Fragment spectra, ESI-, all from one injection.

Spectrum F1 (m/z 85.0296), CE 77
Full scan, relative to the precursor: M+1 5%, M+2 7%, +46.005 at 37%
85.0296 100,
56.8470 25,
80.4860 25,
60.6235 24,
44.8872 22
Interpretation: Tentative composition C4H5O2-. This scan alone may not settle the call. tR 0.6 min.

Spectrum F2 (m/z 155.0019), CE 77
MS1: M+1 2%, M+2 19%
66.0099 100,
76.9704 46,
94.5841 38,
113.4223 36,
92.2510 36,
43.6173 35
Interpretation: The ion is C3H7O5S-. This scan alone may not settle the call. tR 0.6 min.

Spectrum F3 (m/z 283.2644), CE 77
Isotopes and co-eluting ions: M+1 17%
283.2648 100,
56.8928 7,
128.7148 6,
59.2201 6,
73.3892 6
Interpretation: The ion is C18H35O2-. This scan alone may not settle the call. tR 0.6 min.

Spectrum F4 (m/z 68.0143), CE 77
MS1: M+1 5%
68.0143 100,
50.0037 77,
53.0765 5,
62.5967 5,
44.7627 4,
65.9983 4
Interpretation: Ion C3H2NO-, likely [M-H]- of C3H3NO; structure open. Confidence 0.89. tR 0.6 min.
Peak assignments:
- m/z 50.0037 C3N- (H2O lost)
- m/z 68.0143 precursor

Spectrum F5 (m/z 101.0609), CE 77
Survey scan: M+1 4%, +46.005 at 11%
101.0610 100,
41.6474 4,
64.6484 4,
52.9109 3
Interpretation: The ion is C5H9O2-. This scan alone may not settle the call. tR 0.7 min.

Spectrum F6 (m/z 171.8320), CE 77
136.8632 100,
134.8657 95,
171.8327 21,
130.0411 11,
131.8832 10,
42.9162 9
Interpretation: Reads as inorganic or metal-containing ion. This scan alone may not settle the call. Confidence 0.78. tR 0.7 min.

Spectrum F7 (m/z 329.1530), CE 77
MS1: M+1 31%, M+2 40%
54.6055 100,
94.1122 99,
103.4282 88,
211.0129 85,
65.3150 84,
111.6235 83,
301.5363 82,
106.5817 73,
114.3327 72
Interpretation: Tentative composition C17H26ClO4-. This scan alone may not settle the call. Much of the strong signal is not assigned to this ion. tR 0.7 min.

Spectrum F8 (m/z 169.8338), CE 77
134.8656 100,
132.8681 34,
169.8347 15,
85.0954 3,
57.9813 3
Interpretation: Reads as inorganic or metal-containing ion. This scan alone may not settle the call. Confidence 0.78. tR 0.7 min.

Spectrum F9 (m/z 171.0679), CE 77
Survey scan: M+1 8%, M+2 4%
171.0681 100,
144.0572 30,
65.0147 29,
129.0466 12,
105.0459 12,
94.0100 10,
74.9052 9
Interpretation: Ion C9H7N4-, likely [M-H]- of C9H8N4; structure open. This scan alone may not settle the call. Confidence 0.86. tR 0.7 min.
Peak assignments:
- m/z 65.0147 C3HN2-
- m/z 105.0459 C6H5N2- (C3H2N2 lost)
- m/z 129.0466 C8H5N2- (CH2N2 lost)
- m/z 144.0572 C8H6N3- (HCN lost)
- m/z 171.0681 precursor

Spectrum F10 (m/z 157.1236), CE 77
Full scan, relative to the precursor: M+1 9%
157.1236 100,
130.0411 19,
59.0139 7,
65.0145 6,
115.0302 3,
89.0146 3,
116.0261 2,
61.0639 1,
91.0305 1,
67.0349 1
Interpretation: Ion C9H17O2-, likely [M-H]- of C9H18O2; structure open. tR 0.7 min.

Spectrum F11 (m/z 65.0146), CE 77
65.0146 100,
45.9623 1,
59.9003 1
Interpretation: The ion is C3HN2-. Possibly formed in the source. tR 0.7 min.

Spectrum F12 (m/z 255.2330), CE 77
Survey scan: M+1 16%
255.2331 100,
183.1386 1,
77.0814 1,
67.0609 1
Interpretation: The ion is C16H31O2-. Possibly formed in the source. tR 0.7 min.

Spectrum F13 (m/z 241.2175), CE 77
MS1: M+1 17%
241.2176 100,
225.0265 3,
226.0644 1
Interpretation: Tentative composition C15H29O2-. This scan alone may not settle the call. tR 0.8 min.

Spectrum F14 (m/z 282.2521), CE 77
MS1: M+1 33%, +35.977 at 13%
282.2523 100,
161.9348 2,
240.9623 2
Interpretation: The ion is C18H33O2-. The selected precursor is its M+1 isotope peak. tR 0.8 min.

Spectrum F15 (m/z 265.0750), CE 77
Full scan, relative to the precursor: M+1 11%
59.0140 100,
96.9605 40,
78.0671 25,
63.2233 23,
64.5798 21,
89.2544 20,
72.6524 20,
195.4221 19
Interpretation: Tentative composition C10H17O6S-. This scan alone may not settle the call. Confidence 0.89. tR 0.9 min.
Peak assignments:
- m/z 59.0140 C2H3O2-
- m/z 96.9605 HO4S-

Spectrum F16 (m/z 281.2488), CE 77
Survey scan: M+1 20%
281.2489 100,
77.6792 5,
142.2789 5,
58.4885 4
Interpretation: The ion is C18H33O2-. This scan alone may not settle the call. tR 0.9 min.

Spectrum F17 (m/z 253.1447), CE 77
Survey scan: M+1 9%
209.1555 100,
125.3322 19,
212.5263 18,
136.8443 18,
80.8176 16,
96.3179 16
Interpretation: Ion C14H21O4-, likely [M-H]- of C14H22O4; structure open. This scan alone may not settle the call. Confidence 0.75. tR 1.0 min.
Possible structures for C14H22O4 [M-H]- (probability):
- 0.32 C=C1C(=O)OC(CCCCCCCC)C1C(=O)O
- 0.03 4-methyl-2-octyl-5-oxo-2H-furan-3-carboxylic acid, CCCCCCCCC1OC(=O)C(C)=C1C(=O)O
- 0.65 something else
Peak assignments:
- m/z 209.1555 C13H21O2- (CO2 lost)

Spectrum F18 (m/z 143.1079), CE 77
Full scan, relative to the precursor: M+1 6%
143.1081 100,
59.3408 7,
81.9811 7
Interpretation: The ion is C8H15O2-. This scan alone may not settle the call. tR 1.0 min.

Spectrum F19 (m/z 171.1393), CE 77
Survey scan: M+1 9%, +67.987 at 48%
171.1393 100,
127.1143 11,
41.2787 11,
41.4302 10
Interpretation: The ion is C10H19O2-. This scan alone may not settle the call. tR 1.0 min.

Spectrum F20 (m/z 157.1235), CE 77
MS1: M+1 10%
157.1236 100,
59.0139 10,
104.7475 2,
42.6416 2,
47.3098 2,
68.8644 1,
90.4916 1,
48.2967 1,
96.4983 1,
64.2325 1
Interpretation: The ion is C9H17O2-. This scan alone may not settle the call. tR 1.0 min.

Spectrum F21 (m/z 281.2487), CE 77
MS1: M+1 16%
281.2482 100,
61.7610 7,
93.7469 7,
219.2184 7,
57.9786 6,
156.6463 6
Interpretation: The ion is C18H33O2-. This scan alone may not settle the call. tR 1.0 min.

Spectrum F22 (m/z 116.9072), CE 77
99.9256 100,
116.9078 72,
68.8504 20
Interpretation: The ion is CCl3-. This scan alone may not settle the call. tR 1.0 min.

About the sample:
Sample origin: Escherichia coli
Instrument: Thermo Orbitrap Exploris 240
Preparation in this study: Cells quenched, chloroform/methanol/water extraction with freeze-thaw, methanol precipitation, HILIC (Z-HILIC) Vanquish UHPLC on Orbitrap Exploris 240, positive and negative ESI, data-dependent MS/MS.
Sample metadata: time: 4 h; strain: clinical isolate; treatment: untreated growth control; material: bacterial cell pellet
Dataset: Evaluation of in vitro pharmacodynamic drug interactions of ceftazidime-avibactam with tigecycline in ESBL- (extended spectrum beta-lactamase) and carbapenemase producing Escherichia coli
